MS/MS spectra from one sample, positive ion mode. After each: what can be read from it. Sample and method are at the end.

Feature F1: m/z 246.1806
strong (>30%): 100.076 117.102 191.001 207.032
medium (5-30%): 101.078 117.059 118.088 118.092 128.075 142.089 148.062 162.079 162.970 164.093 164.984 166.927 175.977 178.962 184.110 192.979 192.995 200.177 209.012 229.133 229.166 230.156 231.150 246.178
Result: Low-mass fragments fit 117.102 C5H13N2O+, 100.076 C5H10NO+. No confident formula. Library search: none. RT = 16.9 min Energy setting: 15.

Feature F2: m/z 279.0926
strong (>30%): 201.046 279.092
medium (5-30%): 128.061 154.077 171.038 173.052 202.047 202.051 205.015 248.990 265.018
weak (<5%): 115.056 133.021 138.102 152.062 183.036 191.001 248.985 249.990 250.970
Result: Tentatively Triphenylphosphine oxide, O=P(c1ccccc1)(c1ccccc1)c1ccccc1 (C18H15OP, [M+H]+). Class: Benzene and substituted derivatives. A better scan would help confirm this. (p = 0.54). RT = 17.3 min Energy setting: 15.
Peaks: 201.046 C12H10OP+ loss of C6H6 | 279.092 C18H16OP+ (precursor)
Structure candidates for C18H15OP [M+H]+, most likely first: 0.54 Triphenylphosphine oxide, O=P(c1ccccc1)(c1ccccc1)c1ccccc1 | 0.46 something else

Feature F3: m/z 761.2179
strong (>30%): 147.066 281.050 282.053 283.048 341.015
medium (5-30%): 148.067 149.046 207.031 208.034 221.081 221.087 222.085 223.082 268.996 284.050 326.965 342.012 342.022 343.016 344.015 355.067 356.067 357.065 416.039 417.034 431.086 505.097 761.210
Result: Low-mass fragments fit 149.046 C6H5N4O+, 147.066 C6H11O4+. No confident formula. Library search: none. RT = 17.7 min Energy setting: 15.

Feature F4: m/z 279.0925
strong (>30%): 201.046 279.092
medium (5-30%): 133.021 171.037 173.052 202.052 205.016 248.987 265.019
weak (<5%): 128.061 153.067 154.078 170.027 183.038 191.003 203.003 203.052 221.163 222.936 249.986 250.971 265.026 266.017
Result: Likely formula C18H15OP ([M+H]+, ion C18H16OP+). Class: Benzene and substituted derivatives. A better scan would help confirm this. (p = 0.93). RT = 17.1 min Energy setting: 15.
Peaks: 201.046 C12H10OP+ loss of C6H6 | 279.092 C18H16OP+ (precursor)
Structure candidates for C18H15OP [M+H]+, most likely first: 0.10 Triphenylphosphine oxide, O=P(c1ccccc1)(c1ccccc1)c1ccccc1 | 0.90 something else

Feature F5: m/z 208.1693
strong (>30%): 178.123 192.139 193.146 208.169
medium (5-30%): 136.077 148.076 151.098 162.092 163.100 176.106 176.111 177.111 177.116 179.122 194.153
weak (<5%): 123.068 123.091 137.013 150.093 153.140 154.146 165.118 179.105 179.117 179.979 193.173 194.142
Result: Best ion formula, uncertain: C13H22NO+. (p = 0.57). RT = 17.2 min Energy setting: 15.
Peaks: 178.123 C11H16NO+ loss of C2H6 | 192.139 C12H18NO+ loss of CH4 | 193.146 C12H19NO+• | 208.169 C13H22NO+ (precursor)
Structure candidates for C13H21NO [M+H]+, most likely first: 0.13 CC(C)(C)c1ccc(O)c(C(C)(C)C)n1 (in silico) | 0.87 something else

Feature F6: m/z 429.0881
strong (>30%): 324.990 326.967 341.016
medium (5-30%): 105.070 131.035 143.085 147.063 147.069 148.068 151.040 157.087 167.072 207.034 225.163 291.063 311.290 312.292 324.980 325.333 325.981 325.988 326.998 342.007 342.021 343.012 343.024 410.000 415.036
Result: Low-mass fragments fit 157.087 C8H13O3+, 143.085 C11H11+, 105.070 C8H9+. No confident formula. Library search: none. RT = 16.5 min Energy setting: 15.

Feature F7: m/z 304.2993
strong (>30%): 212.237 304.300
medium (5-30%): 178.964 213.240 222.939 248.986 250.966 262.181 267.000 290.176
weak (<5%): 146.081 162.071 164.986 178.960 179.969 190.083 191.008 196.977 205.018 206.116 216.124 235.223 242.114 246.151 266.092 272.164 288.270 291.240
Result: Tentatively Benzododecinium, CCCCCCCCCCCC[N+](C)(C)Cc1ccccc1 or a related isomer (C21H38N, [M]+). Class: Benzene and substituted derivatives. (p = 0.56). RT = 17.2 min Energy setting: 15.
Peaks: 212.237 C14H30N+ loss of C7H8 | 304.300 C21H38N+ (precursor)
Structure candidates for C21H38N [M]+, most likely first: 0.56 Benzododecinium, CCCCCCCCCCCC[N+](C)(C)Cc1ccccc1 | 0.44 something else

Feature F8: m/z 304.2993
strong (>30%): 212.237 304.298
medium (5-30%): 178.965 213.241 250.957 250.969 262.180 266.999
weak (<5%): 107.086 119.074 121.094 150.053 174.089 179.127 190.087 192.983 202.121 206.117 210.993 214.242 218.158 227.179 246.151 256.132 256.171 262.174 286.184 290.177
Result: Candidate ion formulas, none certain: C21H38N+ 0.12. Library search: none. RT = 17.5 min Energy setting: 15.

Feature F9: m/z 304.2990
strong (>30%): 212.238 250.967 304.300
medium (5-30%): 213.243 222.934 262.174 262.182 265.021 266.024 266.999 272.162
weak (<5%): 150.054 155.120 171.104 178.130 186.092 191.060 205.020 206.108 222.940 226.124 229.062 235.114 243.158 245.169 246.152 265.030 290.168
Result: Tentatively Benzododecinium, CCCCCCCCCCCC[N+](C)(C)Cc1ccccc1 or a related isomer (C21H38N, [M]+). RT = 16.6 min Energy setting: 15.

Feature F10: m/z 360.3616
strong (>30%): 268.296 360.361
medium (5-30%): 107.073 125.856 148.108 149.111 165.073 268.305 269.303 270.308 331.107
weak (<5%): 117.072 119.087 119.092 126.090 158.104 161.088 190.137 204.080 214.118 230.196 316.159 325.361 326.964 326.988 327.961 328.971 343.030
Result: Ion formula C25H46N+; adduct and structure open. A better scan would help confirm this. RT = 17.3 min Energy setting: 15.

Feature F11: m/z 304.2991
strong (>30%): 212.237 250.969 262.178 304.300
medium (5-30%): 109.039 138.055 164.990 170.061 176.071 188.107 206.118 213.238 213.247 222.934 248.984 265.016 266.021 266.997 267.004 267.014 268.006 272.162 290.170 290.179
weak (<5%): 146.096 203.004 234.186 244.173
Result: Tentatively Benzododecinium, CCCCCCCCCCCC[N+](C)(C)Cc1ccccc1 or a related isomer (C21H38N, [M]+). Much of the strong signal is not assigned to this ion. RT = 16.4 min Energy setting: 15.

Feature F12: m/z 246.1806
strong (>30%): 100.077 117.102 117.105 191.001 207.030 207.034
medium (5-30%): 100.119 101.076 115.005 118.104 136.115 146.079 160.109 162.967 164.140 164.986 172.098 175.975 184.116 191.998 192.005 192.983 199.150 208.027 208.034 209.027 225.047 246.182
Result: Best ion formula, uncertain: C11H24N3O3+. The call may need more than this one scan. Much of the strong signal is not assigned to this ion. RT = 17.2 min Energy setting: 15.

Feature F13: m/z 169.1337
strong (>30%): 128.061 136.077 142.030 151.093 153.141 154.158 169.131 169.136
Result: Best ion formula, uncertain: C9H17N2O+. A better scan would help confirm this. Much of the strong signal is not assigned to this ion. RT = 17.7 min Energy setting: 15.

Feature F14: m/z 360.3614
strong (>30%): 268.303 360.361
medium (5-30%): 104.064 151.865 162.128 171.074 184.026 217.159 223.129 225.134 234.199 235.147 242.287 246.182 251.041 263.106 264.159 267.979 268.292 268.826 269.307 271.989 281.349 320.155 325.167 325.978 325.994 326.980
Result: Ion formula C25H46N+; adduct and structure open. Much of the strong signal is not assigned to this ion. RT = 16.5 min Energy setting: 15.

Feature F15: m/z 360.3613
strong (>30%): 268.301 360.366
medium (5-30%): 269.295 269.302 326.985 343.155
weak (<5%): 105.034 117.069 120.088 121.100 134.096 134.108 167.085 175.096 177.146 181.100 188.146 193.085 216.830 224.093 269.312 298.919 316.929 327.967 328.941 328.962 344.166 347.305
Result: Tentatively Cetalkonium, CCCCCCCCCCCCCCCC[N+](C)(C)Cc1ccccc1 or a related isomer (C25H46N, [M]+). Class: Benzene and substituted derivatives. (p = 0.56). RT = 17.0 min Energy setting: 15.
Peaks: 268.301 C18H38N+ loss of C7H8 | 360.366 C25H46N+ (precursor)
Structure candidates for C25H46N [M]+, most likely first: 0.56 Cetalkonium, CCCCCCCCCCCCCCCC[N+](C)(C)Cc1ccccc1 | 0.04 benzyl-diethyl-tetradecylazanium, CCCCCCCCCCCCCC[N+](CC)(CC)Cc1ccccc1 | 0.40 something else

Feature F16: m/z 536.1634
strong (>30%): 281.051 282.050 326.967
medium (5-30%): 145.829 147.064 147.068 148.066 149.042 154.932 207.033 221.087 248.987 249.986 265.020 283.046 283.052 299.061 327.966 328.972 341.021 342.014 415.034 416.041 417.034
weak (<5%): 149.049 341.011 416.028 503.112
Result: Reads as siloxane background ion. (p = 0.95). RT = 16.9 min Energy setting: 15.

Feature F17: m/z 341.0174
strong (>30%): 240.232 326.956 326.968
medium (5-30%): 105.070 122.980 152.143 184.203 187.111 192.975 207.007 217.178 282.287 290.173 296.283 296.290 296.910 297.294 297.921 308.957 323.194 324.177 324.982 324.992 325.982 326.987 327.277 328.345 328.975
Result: Low-mass fragments fit 105.070 C8H9+. No confident formula. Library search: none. RT = 16.4 min Energy setting: 15.

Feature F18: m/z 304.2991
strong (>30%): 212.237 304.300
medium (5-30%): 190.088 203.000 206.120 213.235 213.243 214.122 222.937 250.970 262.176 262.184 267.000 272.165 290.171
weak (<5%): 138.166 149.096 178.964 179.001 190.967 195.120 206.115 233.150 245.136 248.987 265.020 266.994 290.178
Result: Tentatively Benzododecinium, CCCCCCCCCCCC[N+](C)(C)Cc1ccccc1 or a related isomer (C21H38N, [M]+). Class: Benzene and substituted derivatives. (p = 0.56). RT = 17.7 min Energy setting: 15.
Peaks: 212.237 C14H30N+ loss of C7H8 | 304.300 C21H38N+ (precursor)
Structure candidates for C21H38N [M]+, most likely first: 0.56 Benzododecinium, CCCCCCCCCCCC[N+](C)(C)Cc1ccccc1 | 0.44 something else

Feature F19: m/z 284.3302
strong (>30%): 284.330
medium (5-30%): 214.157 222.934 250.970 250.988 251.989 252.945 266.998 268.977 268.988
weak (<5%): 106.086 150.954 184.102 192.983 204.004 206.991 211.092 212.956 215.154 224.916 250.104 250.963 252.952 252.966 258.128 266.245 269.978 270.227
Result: No confident formula. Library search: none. RT = 17.6 min Energy setting: 15.

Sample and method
Mass spectrometer: Waters SYNAPT G2-S
